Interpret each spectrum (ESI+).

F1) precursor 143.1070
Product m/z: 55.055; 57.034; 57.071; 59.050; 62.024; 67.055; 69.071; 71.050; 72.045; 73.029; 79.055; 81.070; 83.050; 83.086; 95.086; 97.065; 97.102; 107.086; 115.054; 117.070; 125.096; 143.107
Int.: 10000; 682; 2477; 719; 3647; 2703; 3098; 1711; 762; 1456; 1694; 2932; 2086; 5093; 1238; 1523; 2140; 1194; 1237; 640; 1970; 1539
C8H15O2+; most likely C8H14O2 as [M+H]+. No structure assigned. RT = 0.0 min.
Peak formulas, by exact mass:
55.055: C4H7+ (C4H8O2 lost)
57.034: C3H5O+ (C5H10O lost)
57.071: C4H9+ (C4H6O2 lost)
59.050: C3H7O+ (C5H8O lost)
67.055: C5H7+ (C3H8O2 lost)
69.071: C5H9+ (C3H6O2 lost)
71.050: C4H7O+ (C4H8O lost)
73.029: C3H5O2+ (C5H10 lost)
79.055: C6H7+ (C2H8O2 lost)
81.070: C6H9+ (C2H6O2 lost)
83.050: C5H7O+ (C3H8O lost)
83.086: C6H11+ (C2H4O2 lost)
95.086: C7H11+ (CH4O2 lost)
97.065: C6H9O+ (C2H6O lost)
97.102: C7H13+ (CH2O2 lost)
107.086: C8H11+ (2 H2O lost)
125.096: C8H13O+ (H2O lost)
143.107: C8H15O2+ (precursor)

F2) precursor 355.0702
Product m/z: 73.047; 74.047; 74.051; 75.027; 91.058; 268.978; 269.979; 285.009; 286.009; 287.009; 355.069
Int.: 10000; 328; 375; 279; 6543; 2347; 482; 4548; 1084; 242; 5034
Likely siloxane background ion. RT = 0.1 min

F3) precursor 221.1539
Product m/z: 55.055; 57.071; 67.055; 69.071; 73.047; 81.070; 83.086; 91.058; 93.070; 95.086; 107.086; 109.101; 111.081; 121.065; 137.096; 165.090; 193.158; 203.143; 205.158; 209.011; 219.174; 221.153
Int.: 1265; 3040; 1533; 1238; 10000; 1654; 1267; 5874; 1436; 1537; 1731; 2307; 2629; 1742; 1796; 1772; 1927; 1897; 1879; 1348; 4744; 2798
C14H21O2+; most likely C14H20O2 as [M+H]+. No structure assigned. RT = 0.1 min.
Peak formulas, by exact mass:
55.055: C4H7+ (C10H14O2 lost)
57.071: C4H9+ (C10H12O2 lost)
67.055: C5H7+ (C9H14O2 lost)
69.071: C5H9+ (C9H12O2 lost)
81.070: C6H9+ (C8H12O2 lost)
83.086: C6H11+ (C8H10O2 lost)
93.070: C7H9+ (C7H12O2 lost)
95.086: C7H11+ (C7H10O2 lost)
107.086: C8H11+ (C6H10O2 lost)
109.101: C8H13+ (C6H8O2 lost)
111.081: C7H11O+ (C7H10O lost)
121.065: C8H9O+ (C6H12O lost)
137.096: C9H13O+ (C5H8O lost)
193.158: C13H21O+ (CO lost)
203.143: C14H19O+ (H2O lost)
221.153: C14H21O2+ (precursor)

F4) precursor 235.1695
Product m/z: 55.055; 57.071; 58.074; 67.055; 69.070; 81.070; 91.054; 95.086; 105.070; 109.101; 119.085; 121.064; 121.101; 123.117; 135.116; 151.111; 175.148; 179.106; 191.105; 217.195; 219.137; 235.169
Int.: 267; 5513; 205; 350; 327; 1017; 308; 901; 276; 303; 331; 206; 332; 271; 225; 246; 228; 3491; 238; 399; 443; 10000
[M+H]+ of C15H22O2, probably 3,5-Ditert-butyl-4-hydroxybenzaldehyde, CC(C)(C)c1cc(C=O)cc(C(C)(C)C)c1O. RT = 0.1 min.
Peak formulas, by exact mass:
55.055: C4H7+ (C11H16O2 lost)
57.071: C4H9+ (*C(C)(C)C)
67.055: C5H7+ (C10H16O2 lost)
69.070: C5H9+ (C10H14O2 lost)
81.070: C6H9+ (C9H14O2 lost)
91.054: C7H7+ benzyl/tropylium
95.086: C7H11+ (C8H12O2 lost)
105.070: C8H9+ (C7H14O2 lost)
109.101: C8H13+ (C7H10O2 lost)
119.085: C9H11+ (C6H12O2 lost)
121.101: C9H13+ (C6H10O2 lost)
123.117: C9H15+ (C6H8O2 lost)
135.116: C10H15+ (C5H8O2 lost)
151.111: C10H15O+ (C5H8O lost)
175.148: C13H19+ (C2H4O2 lost)
179.106: C11H15O2+ (*c1cc(C=O)cc(C(C)(C)C)c1O)
235.169: C15H23O2+ (precursor)
Structure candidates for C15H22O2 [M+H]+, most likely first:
3,5-Ditert-butyl-4-hydroxybenzaldehyde, CC(C)(C)c1cc(C=O)cc(C(C)(C)C)c1O: 80%
3,5-Di-tert-butylsalicylaldehyde, CC(C)(C)c1cc(C=O)c(O)c(C(C)(C)C)c1: 6%
other: 14%

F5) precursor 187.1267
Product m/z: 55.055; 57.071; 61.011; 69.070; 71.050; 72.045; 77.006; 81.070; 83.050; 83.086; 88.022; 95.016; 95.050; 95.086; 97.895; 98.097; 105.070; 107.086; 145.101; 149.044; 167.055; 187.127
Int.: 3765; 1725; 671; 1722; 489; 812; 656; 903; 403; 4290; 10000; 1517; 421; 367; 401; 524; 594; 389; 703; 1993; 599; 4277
C9H19N2S+; most likely C9H18N2S as [M+H]+. No structure assigned. RT = 0.1 min.
Peak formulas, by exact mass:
55.055: C4H7+ (C5H12N2S lost)
57.071: C4H9+ (C5H10N2S lost)
61.011: C2H5S+ (C7H14N2 lost)
69.070: C5H9+ (C4H10N2S lost)
81.070: C6H9+ (C3H10N2S lost)
83.086: C6H11+ (C3H8N2S lost)
88.022: C3H6NS+ (C6H13N lost)
98.097: C6H12N+ (C3H7NS lost)
187.127: C9H19N2S+ (precursor)

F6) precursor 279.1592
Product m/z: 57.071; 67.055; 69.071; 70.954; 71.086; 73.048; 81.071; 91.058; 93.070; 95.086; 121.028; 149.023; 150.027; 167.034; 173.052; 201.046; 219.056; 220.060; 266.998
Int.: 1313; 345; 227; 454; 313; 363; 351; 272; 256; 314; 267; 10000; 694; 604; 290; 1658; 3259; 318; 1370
Likely Dibutyl phthalate, CCCCOC(=O)c1ccccc1C(=O)OCCCC or a close isomer (C16H22O4, [M+H]+). Likely class: Benzene and substituted derivatives. RT = 0.1 min.
Peak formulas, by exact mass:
57.071: C4H9+
149.023: C8H5O3+ (C8H18O lost)
167.034: C8H7O4+ (C8H16 lost)
Structure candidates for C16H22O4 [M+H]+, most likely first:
Dibutyl phthalate, CCCCOC(=O)c1ccccc1C(=O)OCCCC: 79%
Diisobutyl phthalate, CC(C)COC(=O)c1ccccc1C(=O)OCC(C)C: 6%
other: 15%

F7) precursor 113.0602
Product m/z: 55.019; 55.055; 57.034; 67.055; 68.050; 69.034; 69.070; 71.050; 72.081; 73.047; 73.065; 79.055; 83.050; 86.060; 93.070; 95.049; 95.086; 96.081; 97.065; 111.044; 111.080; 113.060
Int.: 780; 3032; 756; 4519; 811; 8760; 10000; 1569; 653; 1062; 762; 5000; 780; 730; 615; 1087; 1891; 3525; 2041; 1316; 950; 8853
Ion formula probably C6H9O2+. May be an in-source fragment. RT = 0.1 min.
Peak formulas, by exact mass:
55.019: C3H3O+ (C3H6O lost)
55.055: C4H7+ (C2H2O2 lost)
57.034: C3H5O+ (C3H4O lost)
67.055: C5H7+ (CH2O2 lost)
69.034: C4H5O+ (C2H4O lost)
69.070: C5H9+ (CO2 lost)
71.050: C4H7O+ (C2H2O lost)
83.050: C5H7O+ (CH2O lost)
95.049: C6H7O+ (H2O lost)
113.060: C6H9O2+ (precursor)

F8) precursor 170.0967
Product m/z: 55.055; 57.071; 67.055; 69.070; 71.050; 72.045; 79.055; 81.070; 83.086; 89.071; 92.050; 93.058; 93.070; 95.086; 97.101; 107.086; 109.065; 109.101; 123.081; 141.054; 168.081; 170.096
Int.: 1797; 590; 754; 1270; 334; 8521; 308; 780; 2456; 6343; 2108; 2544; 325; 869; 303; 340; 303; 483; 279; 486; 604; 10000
The ion is C12H12N+. RT = 0.1 min

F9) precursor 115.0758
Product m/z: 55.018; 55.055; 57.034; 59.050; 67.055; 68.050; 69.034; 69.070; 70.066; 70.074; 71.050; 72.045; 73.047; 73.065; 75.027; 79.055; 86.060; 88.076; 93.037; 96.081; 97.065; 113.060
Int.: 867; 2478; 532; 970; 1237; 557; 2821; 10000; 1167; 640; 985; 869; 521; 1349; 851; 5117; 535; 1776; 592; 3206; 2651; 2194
Losses from the precursor: H2O to 97.065, 2 H2O to 79.055, CH2O2 to 69.070, C2H6O to 69.034. Small ions: 113.060 C6H9O2+, 97.065 C6H9O+, 86.060 C4H8NO+, 73.065 C4H9O+, 72.045 C3H6NO+, 71.050 C4H7O+, 70.066 C4H8N+, 69.070 C5H9+, 69.034 C4H5O+, 68.050 C4H6N+, 67.055 C5H7+, 59.050 C3H7O+, 57.034 C3H5O+, 55.055 C4H7+, 55.018 C3H3O+. Formula: undetermined. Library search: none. RT = 0.1 min

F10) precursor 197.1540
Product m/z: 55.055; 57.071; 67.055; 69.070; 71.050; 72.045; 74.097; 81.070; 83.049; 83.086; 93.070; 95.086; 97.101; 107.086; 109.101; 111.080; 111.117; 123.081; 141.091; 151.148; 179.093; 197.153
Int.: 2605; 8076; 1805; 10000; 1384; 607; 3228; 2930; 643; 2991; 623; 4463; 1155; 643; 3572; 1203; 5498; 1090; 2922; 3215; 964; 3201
C12H21O2+; most likely C12H20O2 as [M+H]+. No structure assigned. RT = 0.1 min.
Peak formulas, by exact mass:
55.055: C4H7+ (C8H14O2 lost)
57.071: C4H9+ (C8H12O2 lost)
67.055: C5H7+ (C7H14O2 lost)
69.070: C5H9+ (C7H12O2 lost)
71.050: C4H7O+ (C8H14O lost)
81.070: C6H9+ (C6H12O2 lost)
83.049: C5H7O+ (C7H14O lost)
83.086: C6H11+ (C6H10O2 lost)
93.070: C7H9+ (C5H12O2 lost)
95.086: C7H11+ (C5H10O2 lost)
97.101: C7H13+ (C5H8O2 lost)
107.086: C8H11+ (C4H10O2 lost)
109.101: C8H13+ (C4H8O2 lost)
111.080: C7H11O+ (C5H10O lost)
111.117: C8H15+ (C4H6O2 lost)
123.081: C8H11O+ (C4H10O lost)
141.091: C8H13O2+ (C4H8 lost)
151.148: C11H19+ (CH2O2 lost)
197.153: C12H21O2+ (precursor)

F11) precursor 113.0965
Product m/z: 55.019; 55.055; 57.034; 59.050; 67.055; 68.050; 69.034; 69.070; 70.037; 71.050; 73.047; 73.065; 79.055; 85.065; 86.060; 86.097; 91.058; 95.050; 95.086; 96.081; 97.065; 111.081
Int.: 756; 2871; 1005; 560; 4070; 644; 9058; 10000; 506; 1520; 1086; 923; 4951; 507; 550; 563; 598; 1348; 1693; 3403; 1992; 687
C7H13O+; most likely C7H12O as [M+H]+. No structure assigned. RT = 0.1 min.
Peak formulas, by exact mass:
55.019: C3H3O+ (C4H10 lost)
55.055: C4H7+ (C3H6O lost)
57.034: C3H5O+ (C4H8 lost)
59.050: C3H7O+ (C4H6 lost)
67.055: C5H7+ (C2H6O lost)
69.034: C4H5O+ (C3H8 lost)
69.070: C5H9+ (C2H4O lost)
71.050: C4H7O+ (C3H6 lost)
73.065: C4H9O+ (C3H4 lost)
79.055: C6H7+ (CH6O lost)
85.065: C5H9O+ (C2H4 lost)
95.086: C7H11+ (H2O lost)
97.065: C6H9O+ (CH4 lost)

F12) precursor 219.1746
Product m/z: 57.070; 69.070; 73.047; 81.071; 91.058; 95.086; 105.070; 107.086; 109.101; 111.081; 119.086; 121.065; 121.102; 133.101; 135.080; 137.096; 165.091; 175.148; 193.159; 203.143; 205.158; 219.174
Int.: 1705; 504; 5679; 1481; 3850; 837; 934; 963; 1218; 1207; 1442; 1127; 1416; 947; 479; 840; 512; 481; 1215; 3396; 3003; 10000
The ion is C15H23O+. RT = 0.1 min.
Peak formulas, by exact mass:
57.070: C4H9+ (C11H14O lost)
69.070: C5H9+ (C10H14O lost)
81.071: C6H9+ (C9H14O lost)
95.086: C7H11+ (C8H12O lost)
105.070: C8H9+ (C7H14O lost)
107.086: C8H11+ (C7H12O lost)
109.101: C8H13+ (C7H10O lost)
111.081: C7H11O+ (C8H12 lost)
119.086: C9H11+ (C6H12O lost)
121.065: C8H9O+ (C7H14 lost)
121.102: C9H13+ (C6H10O lost)
133.101: C10H13+ (C5H10O lost)
135.080: C9H11O+ (C6H12 lost)
137.096: C9H13O+ (C6H10 lost)
175.148: C13H19+ (C2H4O lost)
193.159: C13H21O+ (C2H2 lost)
203.143: C14H19O+ (CH4 lost)
205.158: C14H21O+ (CH2 lost)
219.174: C15H23O+ (precursor)

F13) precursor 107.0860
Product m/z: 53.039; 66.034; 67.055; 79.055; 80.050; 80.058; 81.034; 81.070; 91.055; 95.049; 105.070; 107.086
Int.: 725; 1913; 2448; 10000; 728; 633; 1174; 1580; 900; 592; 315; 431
Ion formula probably C8H11+. RT = 0.1 min.
Peak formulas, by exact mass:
53.039: C4H5+ (C4H6 lost)
67.055: C5H7+ (C3H4 lost)
79.055: C6H7+ (C2H4 lost)
81.070: C6H9+ (C2H2 lost)
91.055: C7H7+ (CH4 lost)
107.086: C8H11+ (precursor)

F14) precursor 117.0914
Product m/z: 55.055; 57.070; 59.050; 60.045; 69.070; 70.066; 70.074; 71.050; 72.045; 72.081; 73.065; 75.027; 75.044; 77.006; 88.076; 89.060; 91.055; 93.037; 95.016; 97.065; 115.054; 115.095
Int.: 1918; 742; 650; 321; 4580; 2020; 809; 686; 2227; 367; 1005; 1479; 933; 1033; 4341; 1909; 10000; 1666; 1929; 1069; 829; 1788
Losses from the precursor: C2H4 to 89.060. Small ions: 89.060 C4H9O2+, 88.076 C4H10NO+, 75.044 C3H7O2+, 73.065 C4H9O+, 72.045 C3H6NO+, 71.050 C4H7O+, 70.066 C4H8N+, 69.070 C5H9+, 59.050 C3H7O+, 57.070 C4H9+, 55.055 C4H7+. Often a marker: 89.060 (polyethylene glycol unit), 70.066 (proline immonium); isomers are possible. Formula: undetermined. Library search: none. RT = 0.2 min

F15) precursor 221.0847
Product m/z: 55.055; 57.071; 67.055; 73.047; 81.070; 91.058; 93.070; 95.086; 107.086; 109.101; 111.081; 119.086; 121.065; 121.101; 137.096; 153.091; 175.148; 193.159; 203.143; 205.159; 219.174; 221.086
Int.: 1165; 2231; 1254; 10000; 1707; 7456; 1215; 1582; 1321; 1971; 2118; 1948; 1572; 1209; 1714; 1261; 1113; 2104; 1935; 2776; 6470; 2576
Small ions: 119.086 C9H11+, 111.081 C7H11O+, 109.101 C8H13+, 107.086 C8H11+, 95.086 C7H11+, 93.070 C7H9+, 81.070 C6H9+, 67.055 C5H7+, 57.071 C4H9+, 55.055 C4H7+. Formula: undetermined. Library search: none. RT = 0.2 min

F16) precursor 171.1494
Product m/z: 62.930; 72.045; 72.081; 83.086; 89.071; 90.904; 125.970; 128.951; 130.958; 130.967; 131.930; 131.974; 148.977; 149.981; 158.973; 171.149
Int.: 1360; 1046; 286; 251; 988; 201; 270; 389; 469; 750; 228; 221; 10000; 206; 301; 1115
The ion is C9H19N2O+. A better scan would help confirm this. Much of the strong signal is not assigned to this ion. RT = 0.2 min

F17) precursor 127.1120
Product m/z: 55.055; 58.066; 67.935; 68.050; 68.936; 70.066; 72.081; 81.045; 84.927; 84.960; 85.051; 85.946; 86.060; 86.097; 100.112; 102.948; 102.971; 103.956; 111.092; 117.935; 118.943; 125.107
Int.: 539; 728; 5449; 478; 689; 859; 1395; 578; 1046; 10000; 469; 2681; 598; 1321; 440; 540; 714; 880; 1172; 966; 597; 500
Small ions: 111.092 C6H11N2+, 86.097 C5H12N+, 72.081 C4H10N+, 70.066 C4H8N+, 58.066 C3H8N+, 55.055 C4H7+. Formula: undetermined. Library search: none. RT = 0.2 min

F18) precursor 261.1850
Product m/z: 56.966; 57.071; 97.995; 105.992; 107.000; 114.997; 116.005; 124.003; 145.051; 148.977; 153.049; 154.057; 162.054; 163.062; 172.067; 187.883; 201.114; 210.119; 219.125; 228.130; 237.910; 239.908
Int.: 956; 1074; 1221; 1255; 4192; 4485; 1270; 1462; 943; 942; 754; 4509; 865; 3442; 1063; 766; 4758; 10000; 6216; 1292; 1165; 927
The ion is C17H25O2+. A better scan would help confirm this. Much of the strong signal is not assigned to this ion. RT = 0.2 min

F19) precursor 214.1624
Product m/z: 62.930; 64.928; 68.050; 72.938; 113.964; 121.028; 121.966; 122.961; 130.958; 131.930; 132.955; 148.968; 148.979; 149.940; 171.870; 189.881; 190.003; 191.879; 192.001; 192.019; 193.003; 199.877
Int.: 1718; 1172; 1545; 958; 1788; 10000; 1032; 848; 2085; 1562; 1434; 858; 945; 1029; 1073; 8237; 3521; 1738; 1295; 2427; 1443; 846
Ion formula probably C12H24NS+. A better scan would help confirm this. Much of the strong signal is not assigned to this ion. RT = 0.2 min

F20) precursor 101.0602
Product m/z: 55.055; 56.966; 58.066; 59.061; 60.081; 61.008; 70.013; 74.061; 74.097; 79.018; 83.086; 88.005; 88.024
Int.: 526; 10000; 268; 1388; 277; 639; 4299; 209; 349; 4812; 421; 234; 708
C5H9O2+; most likely C5H8O2 as [M+H]+. No structure assigned. Much of the strong signal is not assigned to this ion. RT = 0.2 min

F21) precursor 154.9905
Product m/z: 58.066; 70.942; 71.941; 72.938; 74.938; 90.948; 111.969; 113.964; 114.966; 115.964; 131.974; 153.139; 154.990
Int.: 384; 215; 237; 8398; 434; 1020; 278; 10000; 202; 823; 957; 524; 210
Likely inorganic or metal-containing ion. RT = 0.2 min

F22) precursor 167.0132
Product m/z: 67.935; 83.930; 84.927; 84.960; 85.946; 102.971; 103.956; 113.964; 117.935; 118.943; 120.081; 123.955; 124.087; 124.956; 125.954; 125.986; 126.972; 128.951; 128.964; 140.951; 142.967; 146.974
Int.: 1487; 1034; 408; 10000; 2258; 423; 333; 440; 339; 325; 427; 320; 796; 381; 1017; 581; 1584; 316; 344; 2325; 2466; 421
Likely inorganic or metal-containing ion. RT = 0.2 min

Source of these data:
Instrument: Q Exactive Plus
Study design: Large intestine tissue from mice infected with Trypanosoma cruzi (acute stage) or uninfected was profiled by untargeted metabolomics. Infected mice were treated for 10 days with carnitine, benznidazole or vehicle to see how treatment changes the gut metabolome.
Sample metadata: run type: standard; method: C8 reverse phase, positive mode ddMS2, Q Exactive Plus
Data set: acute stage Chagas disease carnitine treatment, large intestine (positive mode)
